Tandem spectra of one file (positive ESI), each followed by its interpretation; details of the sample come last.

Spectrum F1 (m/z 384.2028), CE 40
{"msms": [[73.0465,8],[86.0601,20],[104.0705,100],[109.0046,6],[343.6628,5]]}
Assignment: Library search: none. No formula scored well. Low-mass fragments fit 104.0705 C4H10NO2+, 86.0601 C4H8NO+. Elutes at 4.5 min.

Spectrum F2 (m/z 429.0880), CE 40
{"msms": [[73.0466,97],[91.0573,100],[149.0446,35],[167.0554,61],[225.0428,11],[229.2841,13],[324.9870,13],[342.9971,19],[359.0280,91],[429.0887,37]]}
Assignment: Reads as siloxane background ion. (p = 0.95). Elutes at 4.5 min.

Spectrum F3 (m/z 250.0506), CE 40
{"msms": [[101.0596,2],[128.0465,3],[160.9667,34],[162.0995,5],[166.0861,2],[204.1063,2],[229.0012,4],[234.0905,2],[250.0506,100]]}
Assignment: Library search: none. No formula scored well. Low-mass fragments fit 101.0596 C5H9O2+. Elutes at 4.5 min.

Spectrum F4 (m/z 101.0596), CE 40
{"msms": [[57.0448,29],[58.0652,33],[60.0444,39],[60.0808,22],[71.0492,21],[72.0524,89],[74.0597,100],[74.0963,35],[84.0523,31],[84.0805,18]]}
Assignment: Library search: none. No formula scored well. Losses from the precursor: CH2O to 71.0492. Low-mass fragments fit 71.0492 C4H7O+, 60.0444 C2H6NO+, 57.0448 C2H5N2+. Elutes at 4.5 min.

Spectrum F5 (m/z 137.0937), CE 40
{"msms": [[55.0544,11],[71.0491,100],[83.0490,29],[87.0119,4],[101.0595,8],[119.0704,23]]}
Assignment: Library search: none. No formula scored well. Low-mass fragments fit 71.0491 C4H7O+, 55.0544 C4H7+. The spectrum may be mixed. Elutes at 4.5 min.

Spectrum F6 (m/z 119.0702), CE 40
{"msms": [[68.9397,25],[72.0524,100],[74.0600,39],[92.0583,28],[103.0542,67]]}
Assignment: Ion formula probably C5H11O3+. May be an in-source fragment. Much of the strong signal is not assigned to this ion. Elutes at 4.5 min.

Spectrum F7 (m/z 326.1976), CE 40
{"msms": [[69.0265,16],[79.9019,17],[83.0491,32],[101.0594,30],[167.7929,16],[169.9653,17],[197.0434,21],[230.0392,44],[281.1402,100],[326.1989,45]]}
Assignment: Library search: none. No formula scored well. Losses from the precursor: C2H7N to 281.1402. Low-mass fragments fit 101.0594 C5H9O2+, 83.0491 C5H7O+. Elutes at 4.5 min.

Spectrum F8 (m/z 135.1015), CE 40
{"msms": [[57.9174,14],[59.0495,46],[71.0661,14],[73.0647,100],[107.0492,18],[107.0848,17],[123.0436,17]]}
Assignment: Likely formula C6H14O3 ([M+H]+, ion C6H15O3+). Likely class: Organooxygen compounds. (p = 0.78). Elutes at 4.5 min.
Candidates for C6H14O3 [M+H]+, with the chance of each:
1,2,6-Hexanetriol, OCCCCC(O)CO, p=0.44
Diglyme, COCCOCCOC, p=0.18
2-(2-Ethoxyethoxy)ethanol, CCOCCOCCO, p=0.05
not listed, p=0.33
Peaks:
59.0495 C3H7O+
73.0647 C4H9O+

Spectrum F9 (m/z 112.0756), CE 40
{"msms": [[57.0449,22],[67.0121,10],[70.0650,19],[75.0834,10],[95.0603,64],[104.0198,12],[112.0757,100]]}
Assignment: Ion formula probably C6H10NO+. Elutes at 4.5 min.

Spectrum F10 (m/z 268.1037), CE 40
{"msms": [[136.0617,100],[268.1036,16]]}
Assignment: [M+H]+ of C10H13N5O4; a weak lead is Adenosine, Nc1ncnc2c1ncn2C1OC(CO)C(O)C1O or something close to it. (p = 0.52). Elutes at 4.5 min.
Candidates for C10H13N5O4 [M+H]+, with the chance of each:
Adenosine, Nc1ncnc2c1ncn2C1OC(CO)C(O)C1O, p=0.30
2-(6-aminopurin-9-yl)-5-methoxyoxolane-3,4-diol, COC1OC(n2cnc3c(N)ncnc32)C(O)C1O, p=0.06
2-(hydroxymethyl)-5-(2-imino-1H-purin-9-yl)oxolane-3,4-diol, N=c1nc2c(c[nH]1)ncn2C1OC(CO)C(O)C1O, p=0.06
not listed, p=0.58
Peaks:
136.0617 C5H6N5+
268.1036 precursor

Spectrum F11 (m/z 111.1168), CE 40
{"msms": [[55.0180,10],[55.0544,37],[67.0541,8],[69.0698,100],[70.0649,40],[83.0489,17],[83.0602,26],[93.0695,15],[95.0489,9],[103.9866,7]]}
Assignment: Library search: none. No formula scored well. Losses from the precursor: C3H6 to 69.0698, C4H8 to 55.0544. Low-mass fragments fit 69.0698 C5H9+, 67.0541 C5H7+, 55.0544 C4H7+. The spectrum may be mixed. Elutes at 4.6 min.

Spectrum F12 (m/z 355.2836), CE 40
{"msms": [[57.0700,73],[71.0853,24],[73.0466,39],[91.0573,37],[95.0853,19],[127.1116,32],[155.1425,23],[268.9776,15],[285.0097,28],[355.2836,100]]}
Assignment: Ion formula probably C21H39O4+. May be an in-source fragment. (p = 0.70). Elutes at 4.6 min.
Peaks:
57.0700 C4H9+
71.0853 C5H11+
95.0853 C7H11+
127.1116 C8H15O+
155.1425 C10H19O+
355.2836 precursor

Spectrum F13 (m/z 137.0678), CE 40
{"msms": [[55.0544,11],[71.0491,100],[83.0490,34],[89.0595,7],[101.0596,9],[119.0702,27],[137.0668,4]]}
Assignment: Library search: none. No formula scored well. Low-mass fragments fit 89.0595 C4H9O2+, 83.0490 C5H7O+, 71.0491 C4H7O+, 55.0544 C4H7+. The spectrum may be mixed. Elutes at 4.6 min.

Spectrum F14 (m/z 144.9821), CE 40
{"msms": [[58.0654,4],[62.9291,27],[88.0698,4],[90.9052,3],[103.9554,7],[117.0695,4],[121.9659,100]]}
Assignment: Reads as inorganic or metal-containing ion. This scan alone may not settle the call. (p = 0.78). Elutes at 4.6 min.

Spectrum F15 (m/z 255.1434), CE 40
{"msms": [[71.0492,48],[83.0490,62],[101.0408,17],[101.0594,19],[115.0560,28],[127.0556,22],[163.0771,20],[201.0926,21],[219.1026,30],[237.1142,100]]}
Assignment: Likely formula C10H22O7 ([M+H]+, ion C10H23O7+). Elutes at 4.6 min.

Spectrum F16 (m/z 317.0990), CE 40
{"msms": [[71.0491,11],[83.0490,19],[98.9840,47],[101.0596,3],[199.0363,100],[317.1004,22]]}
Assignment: Likely formula C10H21O9P ([M+H]+, ion C10H22O9P+). Likely class: Organic phosphoric acids and derivatives. (p = 0.84). Elutes at 4.6 min.
Candidates, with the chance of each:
O=P(O)(OCC(CO)(CO)CO)OCC1(CO)COC1 as [M+H]+ (in silico), p=0.05
O=P1(OCC(CO)(CO)CO)OCC(CO)(CO)CO1 as [M+H]+ (in silico), p=0.04
O=P(O)(OCC(CO)(CO)CO)OCC(CO)(CO)CO as [M+H-H2O]+, p=0.04
not listed, p=0.87
Peaks:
71.0491 C4H7O+
83.0490 C5H7O+
98.9840 H4O4P+
199.0363 C5H12O6P+
317.1004 precursor

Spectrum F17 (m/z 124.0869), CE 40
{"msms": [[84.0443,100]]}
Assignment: Ion formula probably C6H10N3+. Much of the strong signal is not assigned to this ion. Elutes at 4.6 min.

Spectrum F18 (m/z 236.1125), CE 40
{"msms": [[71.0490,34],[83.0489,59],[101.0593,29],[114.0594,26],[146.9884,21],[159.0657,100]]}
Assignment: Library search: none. No formula scored well. Low-mass fragments fit 101.0593 C5H9O2+, 83.0489 C5H7O+, 71.0490 C4H7O+. Elutes at 4.6 min.

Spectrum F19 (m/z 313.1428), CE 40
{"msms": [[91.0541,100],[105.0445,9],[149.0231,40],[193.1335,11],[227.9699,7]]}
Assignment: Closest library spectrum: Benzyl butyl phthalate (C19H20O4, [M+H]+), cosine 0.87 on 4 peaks; too weak to name it. No formula scored well. Low-mass fragments fit 105.0445 C6H5N2+, 91.0541 C7H7+. Elutes at 4.6 min.

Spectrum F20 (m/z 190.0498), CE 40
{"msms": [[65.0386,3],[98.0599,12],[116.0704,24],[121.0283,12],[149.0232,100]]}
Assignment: Ion formula probably C10H8NO3+. (p = 0.86) The spectrum may be mixed. Elutes at 4.6 min.
Peaks:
121.0283 C7H5O2+
149.0232 C8H5O3+

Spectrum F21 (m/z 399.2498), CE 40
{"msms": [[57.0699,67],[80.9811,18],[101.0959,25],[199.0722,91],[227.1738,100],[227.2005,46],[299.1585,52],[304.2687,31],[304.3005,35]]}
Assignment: Ion formula C18H40O7P+; adduct and structure open. Elutes at 4.6 min.

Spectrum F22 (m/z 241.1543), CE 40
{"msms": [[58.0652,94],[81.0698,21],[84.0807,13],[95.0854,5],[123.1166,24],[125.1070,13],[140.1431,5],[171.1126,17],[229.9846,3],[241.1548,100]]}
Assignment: Likely formula C12H20N2O3 ([M+H]+, ion C12H21N2O3+). (p = 0.70) The spectrum may be mixed. Elutes at 4.6 min.
Candidates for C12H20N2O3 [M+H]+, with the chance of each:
CC1(C)CC(OC(=O)CN=C=O)CC(C)(C)N1 (in silico), p=0.12
not listed, p=0.88
Peaks:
58.0652 C3H8N+
81.0698 C6H9+
84.0807 C5H10N+
95.0854 C7H11+
123.1166 C9H15+
125.1070 C7H13N2+
140.1431 C9H18N+
171.1126 C8H15N2O2+
241.1548 precursor

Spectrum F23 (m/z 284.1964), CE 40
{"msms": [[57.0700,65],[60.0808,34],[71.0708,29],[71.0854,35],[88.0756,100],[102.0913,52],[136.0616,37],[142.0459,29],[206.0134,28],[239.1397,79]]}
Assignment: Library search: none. No formula scored well. Low-mass fragments fit 102.0913 C5H12NO+, 88.0756 C4H10NO+, 71.0854 C5H11+, 60.0808 C3H10N+, 57.0700 C4H9+. The spectrum may be mixed. Elutes at 4.6 min.

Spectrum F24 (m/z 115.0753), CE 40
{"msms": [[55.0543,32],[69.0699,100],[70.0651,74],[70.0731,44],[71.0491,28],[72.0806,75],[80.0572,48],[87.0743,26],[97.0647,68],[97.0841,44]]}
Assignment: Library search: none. No formula scored well. Losses from the precursor: H2O to 97.0647, CH2O2 to 69.0699, C2H4O2 to 55.0543. Low-mass fragments fit 97.0647 C6H9O+, 71.0491 C4H7O+, 70.0651 C4H8N+, 69.0699 C5H9+, 55.0543 C4H7+. The spectrum may be mixed. Elutes at 4.6 min.

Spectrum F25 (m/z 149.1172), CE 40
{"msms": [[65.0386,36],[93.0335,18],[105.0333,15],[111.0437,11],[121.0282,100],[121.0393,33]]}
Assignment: Ion formula probably C7H17O3+. The spectrum may be mixed. Elutes at 4.6 min.

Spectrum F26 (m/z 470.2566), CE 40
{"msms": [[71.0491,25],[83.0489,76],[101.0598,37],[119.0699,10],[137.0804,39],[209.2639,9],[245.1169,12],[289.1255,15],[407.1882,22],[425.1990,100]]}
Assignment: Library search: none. Formula candidates: C24H40NO6S+ (79% of fragment height). If C24H40NO6S+: fragments: 425.1990 C22H33O6S+, 407.1882 C22H31O5S+, 245.1169 C15H17O3+, 137.0804 C5H13O4+, 119.0699 C5H11O3+, 101.0598 C5H9O2+, 83.0489 C5H7O+, 71.0491 C4H7O+. Losses from the precursor: C2H7N to 425.1990. Elutes at 4.6 min.

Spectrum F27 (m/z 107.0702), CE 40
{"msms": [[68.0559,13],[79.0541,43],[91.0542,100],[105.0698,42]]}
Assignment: Likely formula C4H10O3 ([M+H]+, ion C4H11O3+). Much of the strong signal is not assigned to this ion. Elutes at 4.6 min.

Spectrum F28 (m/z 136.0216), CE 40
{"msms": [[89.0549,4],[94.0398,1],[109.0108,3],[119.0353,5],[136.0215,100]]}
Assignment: Ion formula probably C7H6NS+. This scan alone may not settle the call. The spectrum may be mixed. Elutes at 4.6 min.

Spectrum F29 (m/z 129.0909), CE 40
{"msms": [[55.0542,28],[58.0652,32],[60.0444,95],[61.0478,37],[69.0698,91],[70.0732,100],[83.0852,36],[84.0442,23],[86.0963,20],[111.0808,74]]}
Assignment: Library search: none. No formula scored well. Losses from the precursor: H2O to 111.0808, CH2O2 to 83.0852, C2H4O2 to 69.0698. Low-mass fragments fit 111.0808 C7H11O+, 84.0442 C4H6NO+, 83.0852 C6H11+, 69.0698 C5H9+, 60.0444 C2H6NO+, 58.0652 C3H8N+, 55.0542 C4H7+. The spectrum may be mixed. Elutes at 4.6 min.

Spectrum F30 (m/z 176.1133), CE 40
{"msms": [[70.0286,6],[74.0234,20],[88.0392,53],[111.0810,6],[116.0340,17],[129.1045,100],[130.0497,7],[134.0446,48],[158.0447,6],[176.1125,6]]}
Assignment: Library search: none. No formula scored well. The spectrum may be mixed. Elutes at 4.6 min.

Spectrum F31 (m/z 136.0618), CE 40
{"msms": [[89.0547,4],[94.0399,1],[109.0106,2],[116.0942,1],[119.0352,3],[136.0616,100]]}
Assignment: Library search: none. No formula scored well. Losses from the precursor: NH3 to 119.0352. Low-mass fragments fit 119.0352 C5H3N4+, 94.0399 C4H4N3+. Elutes at 4.6 min.

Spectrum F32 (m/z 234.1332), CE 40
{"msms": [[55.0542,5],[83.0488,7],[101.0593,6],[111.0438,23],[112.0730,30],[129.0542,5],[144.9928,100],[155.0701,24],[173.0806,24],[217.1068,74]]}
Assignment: Ion formula C10H20NO5+; adduct and structure open. (p = 1.00) The spectrum may be mixed. Elutes at 4.6 min.
Peaks:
55.0542 C4H7+
83.0488 C5H7O+
101.0593 C5H9O2+
111.0438 C6H7O2+
129.0542 C6H9O3+
155.0701 C8H11O3+
173.0806 C8H13O4+
217.1068 C10H17O5+

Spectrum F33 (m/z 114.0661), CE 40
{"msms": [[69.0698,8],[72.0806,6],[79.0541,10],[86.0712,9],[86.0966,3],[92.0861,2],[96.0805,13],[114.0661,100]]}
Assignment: Ion formula probably C4H8N3O+. This spectrum alone may not be enough to confirm it. The spectrum may be mixed. Elutes at 4.7 min.

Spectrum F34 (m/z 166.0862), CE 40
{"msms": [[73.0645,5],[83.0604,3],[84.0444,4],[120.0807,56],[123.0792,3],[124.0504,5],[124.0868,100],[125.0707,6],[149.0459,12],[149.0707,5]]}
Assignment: [M+H]+ of C9H11NO2; best candidate, uncertain: Phenylalanine, NC(Cc1ccccc1)C(=O)O. The spectrum may be mixed. Elutes at 4.7 min.

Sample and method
Instrument: Thermo Q Exactive HF-X Orbitrap
Run type: pooled QC
Method: data-dependent MS/MS, positive mode
Run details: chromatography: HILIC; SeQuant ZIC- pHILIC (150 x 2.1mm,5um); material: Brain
Study: Balancing brain metabolic states during sickness and recovery sleep
